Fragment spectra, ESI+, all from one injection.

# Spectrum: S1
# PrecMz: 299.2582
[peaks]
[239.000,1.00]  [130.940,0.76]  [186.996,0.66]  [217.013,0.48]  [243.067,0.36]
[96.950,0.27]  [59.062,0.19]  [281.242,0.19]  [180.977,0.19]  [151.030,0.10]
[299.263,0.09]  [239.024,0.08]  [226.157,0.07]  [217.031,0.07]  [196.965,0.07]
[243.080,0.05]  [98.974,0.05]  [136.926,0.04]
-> Best ion formula, uncertain: C18H35O3+. Some main peaks are unassigned, so the spectrum may be mixed. Observed at 69 s.

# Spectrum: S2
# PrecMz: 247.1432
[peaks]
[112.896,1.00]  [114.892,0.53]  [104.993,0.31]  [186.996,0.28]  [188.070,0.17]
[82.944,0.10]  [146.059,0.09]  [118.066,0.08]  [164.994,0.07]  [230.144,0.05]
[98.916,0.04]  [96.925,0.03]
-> Losses from the precursor: C3H9N to 188.070. Low-mass fragments fit 118.066 C8H8N+. Observed at 23 s.

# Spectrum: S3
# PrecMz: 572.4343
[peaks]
[572.438,1.00] [C28H62NO10+ (precursor)]  [555.409,0.41] [C28H59O10+ (NH3 lost)]  [537.402,0.25] [C28H57O9+ (H2O + NH3 lost)]  [519.401,0.23]  [501.379,0.19] [C28H53O7+ (H9NO3 lost)]
[295.222,0.17]  [133.083,0.14]  [415.254,0.13] [C18H39O10+]  [555.440,0.12]  [391.367,0.10]
[273.246,0.06] [C19H31N+•]  [531.327,0.06]  [389.364,0.05] [C23H49O4+]  [554.335,0.05]  [537.430,0.04]
[531.352,0.04]  [509.336,0.04]  [89.061,0.04] [C4H9O2+]
-> Ion C28H62NO10+, likely [M+NH4]+ of C28H58O10; structure open. Likely class: Organooxygen compounds. A better scan would help confirm this. Estimated probability 0.91. Observed at 70 s.
Chance of each structure for C28H58O10 [M+NH4]+: CCCCCCCCCCOCCOCCOCCOCCOCCOCCOCCOCCOCCO 0.46; CC(C)CCCCCCCOCCOCCOCCOCCOCCOCCOCCOCCOCCO 0.05; something else 0.49

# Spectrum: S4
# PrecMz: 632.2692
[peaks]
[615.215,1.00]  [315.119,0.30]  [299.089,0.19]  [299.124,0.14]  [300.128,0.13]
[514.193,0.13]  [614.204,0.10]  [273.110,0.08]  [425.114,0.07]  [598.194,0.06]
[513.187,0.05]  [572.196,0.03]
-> Best ion formula, uncertain: C33H38N5O8+. Another ion of the same compound would help confirm this. Observed at 22 s.

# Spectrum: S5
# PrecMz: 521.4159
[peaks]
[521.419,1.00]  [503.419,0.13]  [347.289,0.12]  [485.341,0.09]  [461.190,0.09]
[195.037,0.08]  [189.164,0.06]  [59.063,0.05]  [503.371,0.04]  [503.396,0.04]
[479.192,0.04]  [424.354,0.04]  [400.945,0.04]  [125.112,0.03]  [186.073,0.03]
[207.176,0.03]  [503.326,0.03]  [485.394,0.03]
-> Not annotated. Observed at 62 s.

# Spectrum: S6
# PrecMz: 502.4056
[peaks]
[415.211,1.00]  [88.076,0.93]  [281.248,0.51] [C18H33O2+]  [485.383,0.49] [C28H53O6+ (NH3 lost)]  [119.085,0.48] [C9H11+]
[502.405,0.40]  [467.373,0.36] [C28H51O5+ (H2O + NH3 lost)]  [317.269,0.28] [C18H37O4+]  [431.352,0.19] [C28H47O3+ (H9NO3 lost)]  [299.260,0.17] [C18H35O3+]
[263.237,0.13] [C18H31O+]  [279.228,0.13]  [449.356,0.12]  [135.080,0.12] [C9H11O+]  [457.256,0.10]
[281.139,0.10]  [245.226,0.08] [C18H29+]  [421.363,0.07]
-> Best ion formula, uncertain: C28H56NO6+. A better scan would help confirm this. Estimated probability 0.82. Observed at 58 s.

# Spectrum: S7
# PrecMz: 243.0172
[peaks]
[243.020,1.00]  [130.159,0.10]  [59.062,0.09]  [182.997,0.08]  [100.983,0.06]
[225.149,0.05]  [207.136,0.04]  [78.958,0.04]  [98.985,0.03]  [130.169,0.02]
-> Losses from the precursor: C2H4O2 to 182.997. Observed at 28 s.

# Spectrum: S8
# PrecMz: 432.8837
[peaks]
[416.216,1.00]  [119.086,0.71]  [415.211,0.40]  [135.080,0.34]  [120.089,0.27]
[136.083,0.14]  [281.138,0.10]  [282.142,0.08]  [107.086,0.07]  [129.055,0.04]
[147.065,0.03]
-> Reads as inorganic or metal-containing ion. A better scan would help confirm this. Estimated probability 0.73. Observed at 52 s.

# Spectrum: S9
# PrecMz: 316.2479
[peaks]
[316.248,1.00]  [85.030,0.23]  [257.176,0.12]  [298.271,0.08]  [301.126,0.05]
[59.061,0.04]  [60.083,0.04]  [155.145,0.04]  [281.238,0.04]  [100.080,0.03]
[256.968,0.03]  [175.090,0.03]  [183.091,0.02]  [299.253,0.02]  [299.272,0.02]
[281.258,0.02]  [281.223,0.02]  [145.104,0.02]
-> The ion is C17H34NO4+. Observed at 33 s.

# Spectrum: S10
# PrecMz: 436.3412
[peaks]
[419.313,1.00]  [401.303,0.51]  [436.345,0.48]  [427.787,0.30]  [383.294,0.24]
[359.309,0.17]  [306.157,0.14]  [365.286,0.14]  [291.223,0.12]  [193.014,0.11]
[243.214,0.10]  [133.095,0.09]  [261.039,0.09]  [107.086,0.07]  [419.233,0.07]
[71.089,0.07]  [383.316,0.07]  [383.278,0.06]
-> Best ion formula, uncertain: C26H46NO4+. A better scan would help confirm this. Observed at 72 s.

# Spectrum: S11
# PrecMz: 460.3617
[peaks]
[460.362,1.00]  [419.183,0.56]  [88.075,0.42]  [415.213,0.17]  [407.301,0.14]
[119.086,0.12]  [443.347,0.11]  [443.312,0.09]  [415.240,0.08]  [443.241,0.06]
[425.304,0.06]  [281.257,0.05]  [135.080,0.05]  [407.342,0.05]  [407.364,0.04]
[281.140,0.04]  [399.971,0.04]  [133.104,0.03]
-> Low-mass fragments fit 119.086 C9H11+, 88.075 C4H10NO+. Observed at 77 s.

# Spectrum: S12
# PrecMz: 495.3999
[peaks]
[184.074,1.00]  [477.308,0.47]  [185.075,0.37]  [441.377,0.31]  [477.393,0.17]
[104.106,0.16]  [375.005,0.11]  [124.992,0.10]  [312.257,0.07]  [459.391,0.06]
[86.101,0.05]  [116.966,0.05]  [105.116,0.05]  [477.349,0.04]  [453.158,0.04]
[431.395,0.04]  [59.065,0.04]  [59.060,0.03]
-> Losses from the precursor: H2O to 477.393. Low-mass fragments fit 104.106 C5H14NO+. Commonly read as 104.106 (choline), though other structures fit. Observed at 80 s.

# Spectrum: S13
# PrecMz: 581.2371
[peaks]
[581.237,1.00] [C33H33N4O6+ (precursor)]  [283.109,0.23] [C16H15N2O3+]  [295.110,0.18]  [253.096,0.10] [C15H13N2O2+]  [537.254,0.07] [C32H33N4O4+ (CO2 lost)]
[463.214,0.06]  [241.096,0.06] [C11H15NO5+•]  [297.122,0.05]  [522.230,0.04]  [563.218,0.04]
[537.234,0.02]  [195.035,0.02]  [508.209,0.02] [C32H30NO5+ (CH3N3O lost)]  [493.182,0.02]  [455.183,0.02] [C29H27O5+]
[477.218,0.02]  [563.193,0.02]  [160.903,0.02]
-> Ion C33H33N4O6+, likely [M+H]+ of C33H32N4O6; structure open. Estimated probability 0.70. Observed at 29 s.
Chance of each structure for C33H32N4O6 [M+H]+: C#CC1=C(C)C(=O)NC1=Cc1[nH]c(C=C2N=C(C=C3NC(=O)C(C=C)=C3C)C(C)=C2CCC(=O)O)c(CCC(=O)O)c1C (in silico) 0.07; C=CC1=C(C)C(=Cc2[nH]c(C=C3NC(=O)C(C=CC(=O)O)=C3C)c(C)c2C=C)N=C1C=C1NC(=O)C(CCC(=O)O)=C1C (in silico) 0.03; something else 0.90

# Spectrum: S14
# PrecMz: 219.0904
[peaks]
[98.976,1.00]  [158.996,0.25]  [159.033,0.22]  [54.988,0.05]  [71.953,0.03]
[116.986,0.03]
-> Reads as metal adduct ion. Estimated probability 0.71. Observed at 7 s.

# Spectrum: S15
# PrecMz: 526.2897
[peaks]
[526.290,1.00] [C27H45NO7P+ (precursor)]  [385.274,0.31] [C25H37O3+]  [508.277,0.14]  [467.274,0.10]  [327.207,0.08] [C18H32O3P+]
[184.076,0.05] [C12H10NO+]  [337.276,0.04] [C21H37O3+]  [524.606,0.03]  [89.060,0.03]  [502.332,0.02]
[161.021,0.02] [C2H10O6P+]  [491.391,0.02]  [121.101,0.02] [C9H13+]  [293.211,0.02] [C18H29O3+]  [509.379,0.02]
[104.112,0.02]  [177.111,0.02]  [117.068,0.01]
-> Best ion formula, uncertain: C27H45NO7P+. Likely class: Glycerophospholipids. Estimated probability 0.80. Observed at 82 s.

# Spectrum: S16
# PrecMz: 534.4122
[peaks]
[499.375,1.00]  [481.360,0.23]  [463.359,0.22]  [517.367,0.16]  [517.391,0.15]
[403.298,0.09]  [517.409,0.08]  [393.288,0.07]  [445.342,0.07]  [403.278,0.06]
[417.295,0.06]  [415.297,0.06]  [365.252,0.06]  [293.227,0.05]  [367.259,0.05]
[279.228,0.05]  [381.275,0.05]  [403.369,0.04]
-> Best ion formula, uncertain: C32H56NO5+. A better scan would help confirm this. Observed at 73 s.

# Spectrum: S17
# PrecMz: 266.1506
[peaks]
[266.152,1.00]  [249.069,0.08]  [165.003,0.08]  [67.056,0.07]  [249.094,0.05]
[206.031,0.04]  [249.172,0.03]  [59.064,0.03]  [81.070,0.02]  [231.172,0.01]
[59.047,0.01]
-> Best ion formula, uncertain: C13H25KNO2+. Another ion of the same compound would help confirm this. Observed at 33 s.

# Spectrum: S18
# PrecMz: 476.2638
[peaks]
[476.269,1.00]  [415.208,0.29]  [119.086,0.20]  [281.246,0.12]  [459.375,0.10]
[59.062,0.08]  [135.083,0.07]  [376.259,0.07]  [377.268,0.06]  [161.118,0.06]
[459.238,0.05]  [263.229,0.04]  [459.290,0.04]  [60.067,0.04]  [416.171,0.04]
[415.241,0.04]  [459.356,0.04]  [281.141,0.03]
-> Losses from the precursor: NH3 to 459.238. Low-mass fragments fit 161.118 C8H17O3+, 119.086 C9H11+. Observed at 46 s.

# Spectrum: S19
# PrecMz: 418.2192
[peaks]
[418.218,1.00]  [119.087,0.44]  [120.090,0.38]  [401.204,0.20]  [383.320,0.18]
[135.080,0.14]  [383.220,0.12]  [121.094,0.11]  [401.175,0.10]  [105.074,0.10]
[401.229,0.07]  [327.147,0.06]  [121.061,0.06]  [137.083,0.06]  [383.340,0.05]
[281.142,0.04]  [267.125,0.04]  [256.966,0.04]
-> Low-mass fragments fit 119.087 C9H11+. Observed at 38 s.

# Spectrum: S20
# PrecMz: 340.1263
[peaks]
[323.101,1.00] [C18H15N2O4+ (NH3 lost)]  [242.082,0.31] [C14H12NO3+ (C4H6N2O lost)]  [176.010,0.30]  [114.894,0.17]  [323.133,0.16]
[323.172,0.16]  [116.888,0.12]  [323.201,0.12]  [296.102,0.12] [C16H14N3O3+ (C2H4O lost)]  [279.979,0.11]
[322.113,0.04]  [241.999,0.03]  [241.889,0.03]  [218.956,0.03]
-> Best ion formula, uncertain: C18H18N3O4+. A better scan would help confirm this. Estimated probability 0.74. Observed at 23 s.

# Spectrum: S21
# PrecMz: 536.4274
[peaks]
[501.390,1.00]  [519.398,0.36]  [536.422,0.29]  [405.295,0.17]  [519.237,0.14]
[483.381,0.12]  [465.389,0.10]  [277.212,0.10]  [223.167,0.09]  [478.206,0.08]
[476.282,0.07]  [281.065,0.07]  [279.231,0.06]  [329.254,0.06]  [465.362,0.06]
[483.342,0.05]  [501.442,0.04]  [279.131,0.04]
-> Best ion formula, uncertain: C32H58NO5+. A better scan would help confirm this. Observed at 70 s.

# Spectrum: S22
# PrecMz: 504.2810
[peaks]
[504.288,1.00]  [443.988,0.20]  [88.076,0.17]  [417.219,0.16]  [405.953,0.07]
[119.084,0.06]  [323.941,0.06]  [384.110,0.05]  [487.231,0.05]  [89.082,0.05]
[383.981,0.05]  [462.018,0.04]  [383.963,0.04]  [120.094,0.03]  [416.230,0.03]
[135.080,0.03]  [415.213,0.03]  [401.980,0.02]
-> Low-mass fragments fit 88.076 C4H10NO+. Observed at 39 s.

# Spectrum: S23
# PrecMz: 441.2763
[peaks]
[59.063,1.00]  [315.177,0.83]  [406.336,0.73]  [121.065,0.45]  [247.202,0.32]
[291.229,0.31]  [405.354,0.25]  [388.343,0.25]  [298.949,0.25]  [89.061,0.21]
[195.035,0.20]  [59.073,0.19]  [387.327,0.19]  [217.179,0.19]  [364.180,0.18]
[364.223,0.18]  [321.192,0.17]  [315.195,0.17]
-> Low-mass fragments fit 89.061 C4H9O2+. Commonly read as 89.061 (polyethylene glycol unit), though other structures fit. Observed at 95 s.

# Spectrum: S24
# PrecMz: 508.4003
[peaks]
[473.362,1.00] [C30H49O4+ (H2O + NH3 lost)]  [491.372,0.75] [C30H51O5+ (NH3 lost)]  [455.343,0.34]  [437.336,0.25]  [272.261,0.20] [C16H34NO2+]
[249.184,0.12] [C16H25O2+]  [223.167,0.12]  [455.371,0.10] [C27H51O5+ (C3H3N lost)]  [419.329,0.10] [C30H43O+ (H11NO4 lost)]  [379.279,0.09]
[413.339,0.09]  [491.302,0.09]  [377.281,0.09]  [251.200,0.07] [C16H27O2+]  [431.336,0.07]
[195.036,0.06]  [357.267,0.06] [C20H37O5+]  [401.313,0.06]
-> The ion is C30H54NO5+. A better scan would help confirm this. Estimated probability 0.97. Observed at 55 s.

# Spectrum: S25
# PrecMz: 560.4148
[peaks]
[560.411,1.00] [C30H58NO8+ (precursor)]  [501.238,0.51]  [543.388,0.39] [C30H55O8+ (NH3 lost)]  [403.232,0.10] [C20H35O8+]  [104.108,0.10]
[305.247,0.06] [C20H33O2+]  [133.086,0.04]  [209.119,0.03] [C12H17O3+]  [261.220,0.03] [C18H29O+]  [543.460,0.03]
[177.115,0.03]  [89.061,0.03]  [281.252,0.02]  [282.249,0.02]  [504.265,0.02]
[339.213,0.02]  [165.090,0.02]  [315.188,0.02]
-> Ion C30H58NO8+, likely [M+NH4]+ of C30H54O8; structure open. Estimated probability 0.91. Observed at 107 s.
Chance of each structure for C30H54O8 [M+NH4]+: CCCCCCCCCCc1ccc(OCCOCCOCCOCCOCCOCCOCCO)cc1 (in silico) 0.11; CCCCCCCC(C)(C)c1ccc(OCCOCCOCCOCCOCCOCCOCCO)cc1 (in silico) 0.04; something else 0.85

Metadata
Source: Homo sapiens
This injection: material: fasted plasma; method: positive mode QTOF; clinical group: healthy control
Title: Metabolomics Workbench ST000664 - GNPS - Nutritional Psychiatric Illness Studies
